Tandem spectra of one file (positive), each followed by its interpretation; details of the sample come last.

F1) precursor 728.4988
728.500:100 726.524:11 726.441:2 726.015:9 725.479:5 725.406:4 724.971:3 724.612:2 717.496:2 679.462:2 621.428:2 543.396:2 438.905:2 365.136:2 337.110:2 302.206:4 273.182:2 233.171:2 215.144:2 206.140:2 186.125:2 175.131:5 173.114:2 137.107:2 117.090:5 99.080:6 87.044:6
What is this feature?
By mass alone: 137.107 C8H13N2+, 87.044 C4H7O2+. RT = 8.2 min

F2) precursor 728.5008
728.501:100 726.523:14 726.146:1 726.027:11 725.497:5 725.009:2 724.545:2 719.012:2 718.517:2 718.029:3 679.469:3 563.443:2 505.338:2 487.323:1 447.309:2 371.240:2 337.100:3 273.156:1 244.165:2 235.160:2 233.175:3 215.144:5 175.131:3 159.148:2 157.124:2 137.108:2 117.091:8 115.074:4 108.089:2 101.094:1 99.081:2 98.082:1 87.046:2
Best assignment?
By mass alone: 117.091 C6H13O2+, 99.081 C6H11O+. RT = 8.2 min

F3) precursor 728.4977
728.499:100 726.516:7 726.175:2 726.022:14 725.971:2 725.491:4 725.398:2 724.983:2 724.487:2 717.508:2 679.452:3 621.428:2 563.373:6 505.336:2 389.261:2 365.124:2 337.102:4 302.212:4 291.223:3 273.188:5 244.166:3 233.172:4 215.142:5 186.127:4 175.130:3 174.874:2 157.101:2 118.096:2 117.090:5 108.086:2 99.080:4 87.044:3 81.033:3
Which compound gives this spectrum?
By mass alone: 157.101 C12H13+, 87.044 C4H7O2+. RT = 8.2 min

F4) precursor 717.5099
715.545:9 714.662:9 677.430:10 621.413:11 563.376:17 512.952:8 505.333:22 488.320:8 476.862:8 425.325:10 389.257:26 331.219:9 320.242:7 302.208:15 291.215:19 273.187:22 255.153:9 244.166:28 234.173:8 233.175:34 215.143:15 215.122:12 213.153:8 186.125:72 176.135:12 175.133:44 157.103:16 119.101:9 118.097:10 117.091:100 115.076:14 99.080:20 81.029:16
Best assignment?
By mass alone: 117.091 C6H13O2+, 115.076 C6H11O2+. RT = 8.2 min

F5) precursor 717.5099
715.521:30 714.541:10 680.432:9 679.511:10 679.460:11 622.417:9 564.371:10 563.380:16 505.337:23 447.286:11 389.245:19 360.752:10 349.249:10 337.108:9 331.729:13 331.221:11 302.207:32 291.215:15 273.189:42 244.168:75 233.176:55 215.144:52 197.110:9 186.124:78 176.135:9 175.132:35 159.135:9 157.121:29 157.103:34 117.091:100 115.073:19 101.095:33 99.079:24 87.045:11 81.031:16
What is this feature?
By mass alone: 117.091 C6H13O2+, 87.045 C4H7O2+. RT = 8.2 min

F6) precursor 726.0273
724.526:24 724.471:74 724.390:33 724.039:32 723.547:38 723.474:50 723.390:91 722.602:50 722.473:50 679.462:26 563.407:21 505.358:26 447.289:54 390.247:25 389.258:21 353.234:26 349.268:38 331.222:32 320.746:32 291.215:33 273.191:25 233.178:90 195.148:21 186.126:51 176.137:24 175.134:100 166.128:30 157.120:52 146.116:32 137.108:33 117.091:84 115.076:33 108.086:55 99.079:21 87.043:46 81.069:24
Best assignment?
By mass alone: 137.108 C8H13N2+, 117.091 C6H13O2+, 115.076 C6H11O2+, 81.069 C6H9+. RT = 8.2 min

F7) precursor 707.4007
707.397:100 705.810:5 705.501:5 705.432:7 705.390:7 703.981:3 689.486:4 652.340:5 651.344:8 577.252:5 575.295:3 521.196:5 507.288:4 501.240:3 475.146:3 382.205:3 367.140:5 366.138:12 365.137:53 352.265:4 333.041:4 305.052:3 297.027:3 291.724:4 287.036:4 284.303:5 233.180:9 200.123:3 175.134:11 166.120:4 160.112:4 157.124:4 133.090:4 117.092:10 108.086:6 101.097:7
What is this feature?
By mass alone: 160.112 C11H14N+, 101.097 C6H13O+. RT = 8.3 min

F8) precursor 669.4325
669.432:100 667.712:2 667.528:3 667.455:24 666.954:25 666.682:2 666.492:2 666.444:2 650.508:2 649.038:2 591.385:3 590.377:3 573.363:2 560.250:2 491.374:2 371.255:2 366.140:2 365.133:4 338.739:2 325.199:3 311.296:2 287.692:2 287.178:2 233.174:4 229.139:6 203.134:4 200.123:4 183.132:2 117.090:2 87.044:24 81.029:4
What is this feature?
Mass differences fit C6H6 to 591.385. By mass alone: 87.044 C4H7O2+. RT = 8.3 min

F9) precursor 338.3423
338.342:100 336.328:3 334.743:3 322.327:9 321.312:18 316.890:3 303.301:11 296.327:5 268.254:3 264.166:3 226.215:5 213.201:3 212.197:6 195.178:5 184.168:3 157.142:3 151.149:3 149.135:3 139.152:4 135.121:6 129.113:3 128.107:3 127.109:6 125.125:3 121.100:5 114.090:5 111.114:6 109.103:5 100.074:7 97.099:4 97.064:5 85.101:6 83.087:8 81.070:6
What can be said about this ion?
The ion is C22H44NO+. RT = 8.3 min

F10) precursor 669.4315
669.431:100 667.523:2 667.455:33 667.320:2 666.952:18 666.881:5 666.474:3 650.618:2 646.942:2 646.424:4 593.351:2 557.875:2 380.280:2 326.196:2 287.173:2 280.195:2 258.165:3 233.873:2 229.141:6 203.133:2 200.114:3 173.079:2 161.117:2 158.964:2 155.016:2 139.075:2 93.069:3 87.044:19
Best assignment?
By mass alone: 93.069 C7H9+, 87.044 C4H7O2+. RT = 8.3 min

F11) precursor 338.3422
338.342:100[C22H44NO+ (precursor)] 322.319:3 321.316:17[C22H41O+ (loss of NH3)] 304.306:1 303.305:6[C22H39+ (loss of H2O + NH3)] 254.247:1[C16H32NO+ (loss of C6H12)] 240.230:1 226.218:2 212.202:2 198.186:2[C12H24NO+] 184.169:1[C11H22NO+] 170.153:1[C10H20NO+] 156.138:1[C9H18NO+] 153.129:1 149.132:2[C11H17+] 142.122:2[C8H16NO+] 139.148:1[C10H19+] 137.134:1 135.116:3[C10H15+] 128.108:2 125.133:2 125.096:1[C8H13O+] 123.117:2[C9H15+] 121.101:3[C9H13+] 114.091:3[C6H12NO+] 111.116:3[C8H15+] 111.081:1[C7H11O+] 107.087:1 100.076:2[C5H10NO+] 97.101:4[C7H13+] 97.063:1 95.085:2[C7H11+] 93.070:2[C7H9+] 85.101:1[C6H13+] 83.086:4[C6H11+] 81.070:3[C6H9+]
What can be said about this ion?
A weak lead: FA 22:1 amide, C22H43NO, [M+H]+. Confidence 0.50. RT = 8.3 min

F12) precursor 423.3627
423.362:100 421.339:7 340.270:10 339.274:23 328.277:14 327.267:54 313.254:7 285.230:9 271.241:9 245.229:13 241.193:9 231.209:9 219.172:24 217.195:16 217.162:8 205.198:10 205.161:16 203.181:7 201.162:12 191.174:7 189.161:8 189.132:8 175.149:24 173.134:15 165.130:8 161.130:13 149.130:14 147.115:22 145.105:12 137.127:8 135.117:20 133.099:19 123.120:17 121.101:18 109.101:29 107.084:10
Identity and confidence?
The ion is C30H47O+. A better scan would help confirm this. RT = 8.3 min

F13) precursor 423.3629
423.362:100[C30H47O+ (precursor)] 340.273:8 339.270:13 328.272:15 327.267:52[C23H35O+ (loss of C7H12)] 271.245:8 259.203:8 245.227:10[C18H29+] 231.212:9[C17H27+] 231.171:7 219.173:19[C15H23O+] 217.196:23[C16H25+] 205.195:11[C15H25+] 205.162:10 203.179:11[C15H23+] 201.161:15 198.999:4 193.159:5[C13H21O+] 191.143:6[C13H19O+] 189.161:9 179.180:7[C13H23+] 177.162:7 175.149:16[C13H19+] 171.117:5[C13H15+] 165.162:5 161.133:5[C12H17+] 149.131:4[C11H17+] 149.097:6[C10H13O+] 147.116:17[C11H15+] 133.099:17 123.117:7[C9H15+] 121.101:20[C9H13+] 119.083:9 109.100:14[C8H13+] 107.085:16[C8H11+] 95.085:13[C7H11+]
Best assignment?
Ion C30H47O+, likely [M+H]+ of C30H46O; structure open. Confidence 0.82. RT = 8.3 min

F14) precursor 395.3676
395.367:100[C29H47+ (precursor)] 275.276:4 255.211:3[C19H27+] 241.193:9 215.172:2 213.163:4[C16H21+] 201.165:4 199.147:3[C15H19+] 187.151:3 185.131:3 175.149:2 173.132:6[C13H17+] 171.115:4 161.131:3 159.117:19[C12H15+] 157.101:7[C12H13+] 148.118:4 147.117:11[C11H15+] 145.102:20[C11H13+] 143.088:3 135.118:3 133.101:14[C10H13+] 131.087:4 121.100:3 119.083:2 117.069:3[C9H9+] 111.120:3 109.102:14[C8H13+] 107.083:6 105.068:3 97.101:3[C7H13+] 95.085:5[C7H11+] 93.072:2 91.053:3 83.085:3[C6H11+] 81.070:8[C6H9+]
Which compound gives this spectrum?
Best ion formula, uncertain: C29H47+. Confidence 0.88. RT = 8.3 min.
Candidates, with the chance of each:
- Ikshusterol, CCC(CCC(C)C1CCC2C3C(O)C=C4CC(O)CCC4(C)C3CCC12C)C(C)C as [M+H-2H2O]+: 19%
- Stigmast-4-ene-3,6-diol, CCC(CCC(C)C1CCC2C3CC(O)C4=CC(O)CCC4(C)C3CCC12C)C(C)C as [M+H-2H2O]+: 4%
- CCC(CCC(C)C1CCC2C3C=CC4=CC=CCC4(C)C3CCC12C)C(C)C as [M+H]+: 4%
- other: 73%

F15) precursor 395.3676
395.368:100[C29H47+ (precursor)] 393.209:2 337.102:3 287.270:2 275.274:3[C20H35+] 261.256:2[C19H33+] 255.212:3 247.242:3[C18H31+] 241.195:4[C18H25+] 213.169:2 201.164:4[C15H21+] 199.150:4 187.147:3 185.135:2 175.150:3 173.132:6[C13H17+] 163.146:3 161.133:4[C12H17+] 159.117:15[C12H15+] 157.101:4[C12H13+] 147.117:8[C11H15+] 146.104:4 145.101:17[C11H13+] 133.102:8[C10H13+] 131.085:2[C10H11+] 130.077:3[C10H10+•] 123.118:2 119.086:2[C9H11+] 109.103:2 107.086:3 105.070:4[C8H9+] 97.102:2[C7H13+] 95.085:4[C7H11+] 93.070:4[C7H9+] 85.103:4 81.069:3[C6H9+]
Identity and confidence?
Best ion formula, uncertain: C29H47+. Class: Steroids and steroid derivatives. Confidence 0.88. RT = 8.4 min.
Candidates, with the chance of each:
- Ikshusterol, CCC(CCC(C)C1CCC2C3C(O)C=C4CC(O)CCC4(C)C3CCC12C)C(C)C as [M+H-2H2O]+: 19%
- Stigmast-4-ene-3,6-diol, CCC(CCC(C)C1CCC2C3CC(O)C4=CC(O)CCC4(C)C3CCC12C)C(C)C as [M+H-2H2O]+: 4%
- CCC(CCC(C)C1CCC2C3C=CC4=CC=CCC4(C)C3CCC12C)C(C)C as [M+H]+: 4%
- other: 73%

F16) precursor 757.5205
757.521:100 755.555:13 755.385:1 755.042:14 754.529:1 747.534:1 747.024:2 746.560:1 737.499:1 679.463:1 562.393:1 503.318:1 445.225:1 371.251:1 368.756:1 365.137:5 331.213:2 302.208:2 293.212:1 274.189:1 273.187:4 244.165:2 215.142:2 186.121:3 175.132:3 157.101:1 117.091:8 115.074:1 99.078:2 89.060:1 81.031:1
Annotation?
By mass alone: 157.101 C12H13+, 89.060 C4H9O2+. RT = 8.4 min

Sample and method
Sample origin: Homo sapiens
Instrument: maXis
Sample: material: feces
Study: Danone fermentation study
